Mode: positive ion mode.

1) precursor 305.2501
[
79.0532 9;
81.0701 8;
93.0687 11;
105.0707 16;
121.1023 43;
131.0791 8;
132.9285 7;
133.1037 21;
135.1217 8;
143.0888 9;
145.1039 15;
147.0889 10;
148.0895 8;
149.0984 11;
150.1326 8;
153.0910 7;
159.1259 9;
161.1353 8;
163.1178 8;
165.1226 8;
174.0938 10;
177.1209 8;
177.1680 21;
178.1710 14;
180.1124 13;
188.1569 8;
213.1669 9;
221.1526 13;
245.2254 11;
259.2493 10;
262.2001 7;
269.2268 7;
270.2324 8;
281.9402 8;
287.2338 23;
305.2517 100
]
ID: Ion formula probably C20H33O2+. It comes off at 393 s.
Peaks:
305.2517 C20H33O2+ (precursor)
269.2268 C20H29+
245.2254 C18H29+
221.1526 C14H21O2+
161.1353 C12H17+
153.0910 C9H13O2+
149.0984 C10H13O+
145.1039 C11H13+
133.1037 C10H13+
121.1023 C9H13+
105.0707 C8H9+
93.0687 C7H9+
81.0701 C6H9+
79.0532 C6H7+

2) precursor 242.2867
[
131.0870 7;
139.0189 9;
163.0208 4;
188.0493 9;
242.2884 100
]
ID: Ion formula probably C16H36N+. This scan alone may not settle the call. It comes off at 393 s.

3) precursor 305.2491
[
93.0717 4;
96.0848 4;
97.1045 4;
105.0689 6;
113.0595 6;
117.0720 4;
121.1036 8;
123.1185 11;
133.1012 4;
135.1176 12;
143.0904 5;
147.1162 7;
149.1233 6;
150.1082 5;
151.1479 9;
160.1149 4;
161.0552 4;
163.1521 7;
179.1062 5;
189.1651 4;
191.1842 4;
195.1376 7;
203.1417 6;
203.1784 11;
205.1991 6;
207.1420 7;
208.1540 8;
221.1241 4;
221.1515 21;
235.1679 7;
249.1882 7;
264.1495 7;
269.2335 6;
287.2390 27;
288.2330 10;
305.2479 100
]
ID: Ion formula C20H33O2+; adduct and structure open. It comes off at 395 s.

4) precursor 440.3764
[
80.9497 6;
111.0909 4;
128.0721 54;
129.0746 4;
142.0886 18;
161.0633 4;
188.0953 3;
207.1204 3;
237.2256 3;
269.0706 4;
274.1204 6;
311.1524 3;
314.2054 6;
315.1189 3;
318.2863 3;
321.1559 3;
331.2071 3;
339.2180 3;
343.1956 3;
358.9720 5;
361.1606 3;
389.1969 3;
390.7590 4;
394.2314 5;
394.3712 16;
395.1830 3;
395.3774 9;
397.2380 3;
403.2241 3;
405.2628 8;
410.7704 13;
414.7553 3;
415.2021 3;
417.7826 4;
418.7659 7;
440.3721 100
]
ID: Ion formula probably C26H50NO4+. This scan alone may not settle the call. It comes off at 404 s.
Peaks:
440.3721 C26H50NO4+ (precursor)
394.3712 C25H48NO2+
237.2256 C16H29O+
142.0886 C7H12NO2+
128.0721 C6H10NO2+

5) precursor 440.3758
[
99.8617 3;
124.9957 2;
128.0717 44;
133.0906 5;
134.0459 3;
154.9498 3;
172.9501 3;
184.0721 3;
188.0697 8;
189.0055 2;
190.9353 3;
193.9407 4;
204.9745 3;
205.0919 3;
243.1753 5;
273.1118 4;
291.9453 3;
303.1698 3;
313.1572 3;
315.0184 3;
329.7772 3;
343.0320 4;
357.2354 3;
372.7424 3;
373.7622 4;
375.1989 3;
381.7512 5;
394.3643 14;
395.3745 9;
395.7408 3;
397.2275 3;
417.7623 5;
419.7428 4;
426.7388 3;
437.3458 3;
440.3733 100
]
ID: Ion formula probably C26H50NO4+. This scan alone may not settle the call. It comes off at 405 s.
Peaks:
440.3733 C26H50NO4+ (precursor)
134.0459 C4H8NO4+
128.0717 C6H10NO2+

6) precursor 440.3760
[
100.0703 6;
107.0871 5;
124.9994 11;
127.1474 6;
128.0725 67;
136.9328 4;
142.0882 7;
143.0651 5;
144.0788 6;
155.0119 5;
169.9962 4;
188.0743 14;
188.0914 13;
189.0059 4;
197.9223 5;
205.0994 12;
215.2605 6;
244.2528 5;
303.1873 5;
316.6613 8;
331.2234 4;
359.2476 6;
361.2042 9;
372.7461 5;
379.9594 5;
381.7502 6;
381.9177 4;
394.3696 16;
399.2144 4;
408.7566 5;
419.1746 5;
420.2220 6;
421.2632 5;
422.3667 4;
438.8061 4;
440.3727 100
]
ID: Ion formula probably C26H50NO4+. This scan alone may not settle the call. It comes off at 407 s.
Peaks:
440.3727 C26H50NO4+ (precursor)
422.3667 C26H48NO3+
394.3696 C25H48NO2+
188.0914 C8H14NO4+
142.0882 C7H12NO2+
128.0725 C6H10NO2+
127.1474 C9H19+
107.0871 C8H11+

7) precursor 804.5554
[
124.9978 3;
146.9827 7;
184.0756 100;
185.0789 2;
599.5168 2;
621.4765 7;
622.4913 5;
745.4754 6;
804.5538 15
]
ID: Likely the lipid PC 38:7 (C46H78NO8P, [M+H]+). This scan alone may not settle the call. It comes off at 407 s.

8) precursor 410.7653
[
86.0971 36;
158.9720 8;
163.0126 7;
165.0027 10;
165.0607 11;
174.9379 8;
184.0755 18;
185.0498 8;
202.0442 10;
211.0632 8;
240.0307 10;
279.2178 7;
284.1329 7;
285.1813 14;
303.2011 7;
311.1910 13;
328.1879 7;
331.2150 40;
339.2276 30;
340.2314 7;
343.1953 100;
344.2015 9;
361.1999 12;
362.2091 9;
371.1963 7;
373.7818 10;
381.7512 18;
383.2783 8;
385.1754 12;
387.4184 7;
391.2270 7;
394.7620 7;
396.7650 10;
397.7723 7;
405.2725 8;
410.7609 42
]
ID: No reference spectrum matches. No formula scored well. Low-mass fragments fit 86.0971 C5H12N+. It comes off at 407 s.

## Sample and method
Organism: Mus musculus
Mass spectrometer: Bruker impact HD (Q-TOF)
Run details: time: embryonic day 17.5; material: fetal brain
Dataset: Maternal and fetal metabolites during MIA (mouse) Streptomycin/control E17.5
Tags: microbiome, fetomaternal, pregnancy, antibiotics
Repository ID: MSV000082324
